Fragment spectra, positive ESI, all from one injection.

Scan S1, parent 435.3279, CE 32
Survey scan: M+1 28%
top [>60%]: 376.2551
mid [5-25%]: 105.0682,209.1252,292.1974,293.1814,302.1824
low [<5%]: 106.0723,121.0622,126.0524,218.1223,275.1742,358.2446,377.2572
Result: Precursor loses C3H9N to 376.2551. Low-mass fragments fit 105.0682 C8H9+. Tentative formulas, best first: C24H43N4O3+, score 0.14. tR 348 s.

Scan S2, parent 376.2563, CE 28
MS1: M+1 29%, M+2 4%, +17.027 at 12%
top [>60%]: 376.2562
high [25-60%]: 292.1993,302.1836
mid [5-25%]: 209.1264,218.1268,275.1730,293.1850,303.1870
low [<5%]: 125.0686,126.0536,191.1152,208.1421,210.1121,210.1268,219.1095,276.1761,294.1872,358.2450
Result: [M+H]+ of C21H33N3O3; best candidate, uncertain: CC(C)(C)C(=O)Nc1cc(NC(=O)C(C)(C)C)cc(NC(=O)C(C)(C)C)c1. Confidence 0.52. tR 350 s.
Peak assignments: 376.2562: C21H34N3O3+ precursor; 358.2450: C21H32N3O2+ (loss of H2O); 302.1836: C17H24N3O2+ (loss of C4H10O); 292.1993: C16H26N3O2+ (loss of C5H8O); 275.1730: C16H23N2O2+; 219.1095: C12H15N2O2+; 218.1268: C12H16N3O+; 209.1264: C11H17N2O2+; 208.1421: C11H18N3O+; 191.1152: C11H15N2O+; 126.0536: C6H8NO2+; 125.0686: C6H9N2O+
Candidates for C21H33N3O3 [M+H]+, with the chance of each: CC(C)(C)C(=O)Nc1cc(NC(=O)C(C)(C)C)cc(NC(=O)C(C)(C)C)c1: 0.52; not listed: 0.48

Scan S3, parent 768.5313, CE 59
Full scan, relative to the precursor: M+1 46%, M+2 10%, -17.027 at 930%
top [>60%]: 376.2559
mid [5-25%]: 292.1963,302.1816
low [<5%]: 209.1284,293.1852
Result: [2M+NH4]+ of C21H33N3O3; best candidate, uncertain: CC(C)(C)C(=O)Nc1cc(NC(=O)C(C)(C)C)cc(NC(=O)C(C)(C)C)c1. This ion alone may not settle the call. Confidence 0.65. tR 350 s.
Peak assignments: 376.2559: C21H34N3O3+

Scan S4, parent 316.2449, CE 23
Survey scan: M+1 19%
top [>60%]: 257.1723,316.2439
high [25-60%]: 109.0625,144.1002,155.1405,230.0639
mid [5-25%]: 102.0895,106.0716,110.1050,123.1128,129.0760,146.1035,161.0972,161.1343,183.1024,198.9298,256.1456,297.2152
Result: Tentative composition C17H34NO4+. tR 354 s.

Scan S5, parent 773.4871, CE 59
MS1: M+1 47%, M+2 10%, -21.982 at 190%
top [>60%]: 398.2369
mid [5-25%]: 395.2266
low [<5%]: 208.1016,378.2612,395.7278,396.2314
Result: Tentative composition C42H66N6NaO6+. This ion alone may not settle the call. Confidence 0.79. tR 356 s.

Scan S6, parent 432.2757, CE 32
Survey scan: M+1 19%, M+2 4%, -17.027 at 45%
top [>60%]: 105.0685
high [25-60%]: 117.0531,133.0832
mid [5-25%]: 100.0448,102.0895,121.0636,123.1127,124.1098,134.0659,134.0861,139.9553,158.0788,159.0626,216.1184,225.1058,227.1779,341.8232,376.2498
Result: Tentative composition C18H42NO10+. This spectrum alone may not be enough to confirm it. Confidence 0.54. tR 357 s.
Peak assignments: 227.1779: C17H23+; 159.0626: C7H11O4+; 158.0788: C7H12NO3+; 121.0636: C8H9O+; 117.0531: C5H9O3+; 105.0685: C8H9+

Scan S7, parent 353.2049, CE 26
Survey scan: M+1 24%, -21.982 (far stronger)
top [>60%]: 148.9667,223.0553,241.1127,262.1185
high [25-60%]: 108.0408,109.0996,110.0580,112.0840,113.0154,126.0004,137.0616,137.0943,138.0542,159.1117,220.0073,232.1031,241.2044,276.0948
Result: Composition C21H30NaO3+; not identified further. This ion alone may not settle the call. Much of the strong signal is not assigned to this ion. tR 357 s.

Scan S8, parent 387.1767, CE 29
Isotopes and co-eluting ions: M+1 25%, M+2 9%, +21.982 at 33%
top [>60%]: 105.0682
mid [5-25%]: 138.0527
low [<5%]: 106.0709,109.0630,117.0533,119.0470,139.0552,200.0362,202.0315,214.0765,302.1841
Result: C22H27O6+; most likely C22H26O6 as [M+H]+. No structure assigned. Confidence 0.82. tR 360 s.
Peak assignments: 105.0682: C8H9+
Candidates for C22H26O6 [M+H]+, with the chance of each: Cc1ccc(C2OC3COC(c4ccc(C)cc4)OC3C(C(O)CO)O2)cc1: 0.55; Cc1ccc(C2OCC(C(O)C(O)C3COC(c4ccc(C)cc4)O3)O2)cc1: 0.04; not listed: 0.41

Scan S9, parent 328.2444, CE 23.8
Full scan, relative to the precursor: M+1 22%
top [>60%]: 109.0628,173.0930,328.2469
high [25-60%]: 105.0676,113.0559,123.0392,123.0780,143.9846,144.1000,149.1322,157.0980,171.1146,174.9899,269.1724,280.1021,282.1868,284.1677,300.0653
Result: No annotation. tR 362 s.

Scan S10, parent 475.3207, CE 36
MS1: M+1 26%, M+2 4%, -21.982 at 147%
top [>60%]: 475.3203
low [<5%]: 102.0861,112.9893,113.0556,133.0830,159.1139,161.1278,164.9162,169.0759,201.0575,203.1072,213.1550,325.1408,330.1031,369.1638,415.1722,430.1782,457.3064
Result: Composition C24H44N4NaO4+; not identified further. This ion alone may not settle the call. tR 367 s.

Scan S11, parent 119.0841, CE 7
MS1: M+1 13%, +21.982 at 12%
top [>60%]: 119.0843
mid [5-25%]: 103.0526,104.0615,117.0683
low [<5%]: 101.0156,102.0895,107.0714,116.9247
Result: Composition C9H11+; not identified further. This scan alone may not settle the call. tR 376 s.

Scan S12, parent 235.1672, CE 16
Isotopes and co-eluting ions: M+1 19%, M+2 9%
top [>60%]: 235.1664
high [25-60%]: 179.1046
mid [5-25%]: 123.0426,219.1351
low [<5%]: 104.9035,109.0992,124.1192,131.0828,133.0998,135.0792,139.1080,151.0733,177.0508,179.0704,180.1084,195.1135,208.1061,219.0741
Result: C15H23O2+; most likely C15H22O2 as [M+H]+. No structure assigned. Confidence 0.82. tR 377 s.
Peak assignments: 235.1664: C15H23O2+ precursor; 219.1351: C14H19O2+ (loss of CH4); 179.1046: C11H15O2+ (loss of C4H8); 151.0733: C9H11O2+ (loss of C6H12); 135.0792: C9H11O+; 123.0426: C7H7O2+; 109.0992: C8H13+

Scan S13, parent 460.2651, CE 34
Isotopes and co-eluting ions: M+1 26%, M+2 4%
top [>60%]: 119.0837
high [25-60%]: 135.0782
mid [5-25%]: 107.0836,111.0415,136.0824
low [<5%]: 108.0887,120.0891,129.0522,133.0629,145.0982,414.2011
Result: Tentative composition C26H38NO6+. This scan alone may not settle the call. Confidence 0.70. tR 379 s.
Peak assignments: 135.0782: C9H11O+; 119.0837: C9H11+; 107.0836: C8H11+

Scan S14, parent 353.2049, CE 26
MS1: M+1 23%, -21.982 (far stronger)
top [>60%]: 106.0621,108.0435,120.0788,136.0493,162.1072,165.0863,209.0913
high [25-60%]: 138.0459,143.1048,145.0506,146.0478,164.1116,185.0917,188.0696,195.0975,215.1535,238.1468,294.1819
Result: Composition C21H30NaO3+; not identified further. This ion alone may not settle the call. Much of the strong signal is not assigned to this ion. tR 382 s.

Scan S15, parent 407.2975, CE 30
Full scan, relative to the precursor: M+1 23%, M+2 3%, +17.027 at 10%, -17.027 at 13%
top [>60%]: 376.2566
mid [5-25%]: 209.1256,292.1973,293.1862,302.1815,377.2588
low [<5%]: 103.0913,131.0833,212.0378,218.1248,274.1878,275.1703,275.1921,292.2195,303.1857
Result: Tentative formulas, best first: C22H39N4O3+, score 0.16. tR 382 s.

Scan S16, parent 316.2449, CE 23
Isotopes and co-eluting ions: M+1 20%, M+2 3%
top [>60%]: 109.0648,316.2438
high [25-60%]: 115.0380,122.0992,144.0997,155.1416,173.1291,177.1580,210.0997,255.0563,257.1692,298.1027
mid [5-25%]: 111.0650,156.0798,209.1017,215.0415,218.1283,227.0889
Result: Composition C17H34NO4+; not identified further. This scan alone may not settle the call. Much of the strong signal is not assigned to this ion. tR 384 s.

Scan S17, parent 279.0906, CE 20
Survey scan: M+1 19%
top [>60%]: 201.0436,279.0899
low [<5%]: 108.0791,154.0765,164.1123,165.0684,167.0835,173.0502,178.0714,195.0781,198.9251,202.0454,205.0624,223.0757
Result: [M+H]+ of C18H15OP; best candidate, uncertain: Triphenylphosphine oxide, O=P(c1ccccc1)(c1ccccc1)c1ccccc1. Confidence 0.61. tR 384 s.
Peak assignments: 279.0899: C18H16OP+ precursor; 201.0436: C12H10OP+ (loss of C6H6)
Candidates for C18H15OP [M+H]+, with the chance of each: Triphenylphosphine oxide, O=P(c1ccccc1)(c1ccccc1)c1ccccc1: 0.61; 2-diphenylphosphanylphenol, Oc1ccccc1P(c1ccccc1)c1ccccc1: 0.04; not listed: 0.35

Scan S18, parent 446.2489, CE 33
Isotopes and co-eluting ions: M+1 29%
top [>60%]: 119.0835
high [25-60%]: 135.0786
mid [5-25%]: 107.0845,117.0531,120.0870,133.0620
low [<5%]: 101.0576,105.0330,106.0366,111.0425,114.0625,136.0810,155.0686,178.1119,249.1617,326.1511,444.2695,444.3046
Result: C25H36NO6+; most likely C25H32O6 as [M+NH4]+. No structure assigned. Confidence 0.85. tR 385 s.
Peak assignments: 135.0786: C9H11O+; 119.0835: C9H11+; 117.0531: C5H9O3+; 111.0425: C6H7O2+; 107.0845: C8H11+; 105.0330: C7H5O+
Candidates for C25H32O6 [M+NH4]+, with the chance of each: Cc1ccc(C2OC(C(O)CO)C3OC(c4ccc(C)c(C)c4)OC(C)C3O2)cc1C: 0.13; Cc1ccc(C2OC3COC(c4ccc(C(C)C)cc4)OC3C(C(O)CO)O2)cc1C: 0.09; Cc1ccc(C2OCC3OC(c4ccc(C(C)C)cc4)OC(C(O)CO)C3O2)cc1C: 0.05; not listed: 0.73

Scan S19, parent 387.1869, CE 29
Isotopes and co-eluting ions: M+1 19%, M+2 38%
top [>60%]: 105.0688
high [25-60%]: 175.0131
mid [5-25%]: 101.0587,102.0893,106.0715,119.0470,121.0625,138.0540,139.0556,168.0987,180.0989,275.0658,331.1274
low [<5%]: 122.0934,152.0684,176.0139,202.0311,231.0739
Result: Tentative composition C21H27N2O5+. This scan alone may not settle the call. Confidence 0.72. tR 385 s.
Peak assignments: 231.0739: C12H11N2O3+; 180.0989: C10H14NO2+; 138.0540: C7H8NO2+; 121.0625: C8H9O+; 119.0470: C8H7O+; 105.0688: C8H9+; 102.0893: C5H12NO+; 101.0587: C5H9O2+
Candidates for C21H26N2O5 [M+H]+, with the chance of each: COc1cc(C(=O)N(CCCC(=O)O)C(=O)C(C)C(C)C)c2ccccc2n1: 0.12; not listed: 0.88

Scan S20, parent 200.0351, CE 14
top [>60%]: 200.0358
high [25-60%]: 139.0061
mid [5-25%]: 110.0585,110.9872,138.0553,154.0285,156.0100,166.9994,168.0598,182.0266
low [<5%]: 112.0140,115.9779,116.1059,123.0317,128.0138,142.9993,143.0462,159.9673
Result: Tentative composition C8H10NO3S+. This spectrum alone may not be enough to confirm it. tR 391 s.

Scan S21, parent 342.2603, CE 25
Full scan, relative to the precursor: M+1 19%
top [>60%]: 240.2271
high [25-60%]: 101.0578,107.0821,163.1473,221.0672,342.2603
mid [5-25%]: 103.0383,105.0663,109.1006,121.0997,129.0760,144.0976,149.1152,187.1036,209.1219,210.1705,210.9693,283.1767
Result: Tentative composition C19H36NO4+. tR 394 s.

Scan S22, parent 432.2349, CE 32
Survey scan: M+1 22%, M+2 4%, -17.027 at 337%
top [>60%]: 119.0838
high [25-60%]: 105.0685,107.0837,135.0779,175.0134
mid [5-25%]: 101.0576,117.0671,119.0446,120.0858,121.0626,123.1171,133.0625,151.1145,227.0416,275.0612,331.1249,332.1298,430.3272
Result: Tentative composition C24H34NO6+. Confidence 0.59. tR 397 s.
Peak assignments: 135.0779: C9H11O+; 133.0625: C9H9O+; 121.0626: C8H9O+; 119.0838: C9H11+; 107.0837: C8H11+; 105.0685: C8H9+; 101.0576: C5H9O2+

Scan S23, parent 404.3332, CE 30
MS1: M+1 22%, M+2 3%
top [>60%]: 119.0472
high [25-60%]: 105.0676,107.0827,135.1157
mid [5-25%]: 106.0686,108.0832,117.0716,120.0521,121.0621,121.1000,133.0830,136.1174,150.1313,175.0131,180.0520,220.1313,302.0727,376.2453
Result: Tentative composition C22H46NO5+. This scan alone may not settle the call. Confidence 0.72. tR 399 s.
Peak assignments: 135.1157: C10H15+; 121.1000: C9H13+; 119.0472: C8H7O+

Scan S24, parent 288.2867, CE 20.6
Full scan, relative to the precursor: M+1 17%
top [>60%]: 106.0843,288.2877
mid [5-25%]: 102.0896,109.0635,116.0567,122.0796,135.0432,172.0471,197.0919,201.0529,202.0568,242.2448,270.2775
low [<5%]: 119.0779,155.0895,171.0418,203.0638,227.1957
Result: Tentative composition C17H38NO2+. Confidence 0.87. tR 401 s.
Peak assignments: 288.2877: C17H38NO2+ precursor; 270.2775: C17H36NO+ (loss of H2O); 242.2448: C15H32NO+ (loss of C2H6O); 106.0843: C4H12NO2+; 102.0896: C5H12NO+
Candidates for C17H34O2 [M+NH4]+, with the chance of each: Methyl hexadecanoate, CCCCCCCCCCCCCCCC(=O)OC: 0.30; FA 17:0, CCCCCCCCCCCCCCCCC(=O)O: 0.09; not listed: 0.61

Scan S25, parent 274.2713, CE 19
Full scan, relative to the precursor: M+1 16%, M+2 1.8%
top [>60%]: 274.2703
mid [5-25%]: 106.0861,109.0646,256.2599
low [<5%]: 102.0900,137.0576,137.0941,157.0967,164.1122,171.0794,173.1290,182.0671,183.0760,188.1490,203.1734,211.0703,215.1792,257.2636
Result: Tentative composition C16H36NO2+. tR 403 s.

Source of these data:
Source: Homo sapiens
Instrument: Agilent 6550 QTOF
Sample: material: follicular fluid; method: RPLC positive mode; sample source: Follicular fluid; fertility status: Control
Dataset: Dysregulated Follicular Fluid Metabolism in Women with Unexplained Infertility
